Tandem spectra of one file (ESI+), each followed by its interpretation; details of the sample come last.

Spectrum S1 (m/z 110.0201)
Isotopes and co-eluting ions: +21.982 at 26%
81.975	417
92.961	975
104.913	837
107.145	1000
Likely inorganic or metal-containing ion. Retention 25.3 min. CE 35.

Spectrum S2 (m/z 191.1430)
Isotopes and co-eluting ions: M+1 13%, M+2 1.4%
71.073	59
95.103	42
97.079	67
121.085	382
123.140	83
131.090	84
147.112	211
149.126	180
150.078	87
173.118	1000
Ion formula probably C13H19O+. The call may need more than this one scan. Much of the strong signal is not assigned to this ion. Retention 25.5 min. CE 35.

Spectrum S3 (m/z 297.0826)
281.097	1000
Likely siloxane background ion. This scan alone may not settle the call. Retention 32.7 min. CE 35.

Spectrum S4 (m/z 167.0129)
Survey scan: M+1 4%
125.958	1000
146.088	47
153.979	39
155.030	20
Likely inorganic or metal-containing ion. Retention 56.9 min. CE 35.

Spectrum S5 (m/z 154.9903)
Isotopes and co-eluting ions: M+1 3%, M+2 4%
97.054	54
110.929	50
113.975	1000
Likely inorganic or metal-containing ion. Retention 57.0 min. CE 35.

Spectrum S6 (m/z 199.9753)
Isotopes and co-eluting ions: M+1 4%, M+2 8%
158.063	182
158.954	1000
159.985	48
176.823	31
Likely inorganic or metal-containing ion. Retention 57.0 min. CE 35.

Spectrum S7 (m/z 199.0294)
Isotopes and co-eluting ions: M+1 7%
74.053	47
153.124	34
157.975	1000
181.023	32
Likely inorganic or metal-containing ion. Retention 57.0 min. CE 35.

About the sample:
Listed for the study as a whole: Physcomitrium patens, blank sample
Instrument: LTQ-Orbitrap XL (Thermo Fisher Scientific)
Sample: treatment: 34S treatment; strain: Gransden; organism: Physcomitrium patens
Data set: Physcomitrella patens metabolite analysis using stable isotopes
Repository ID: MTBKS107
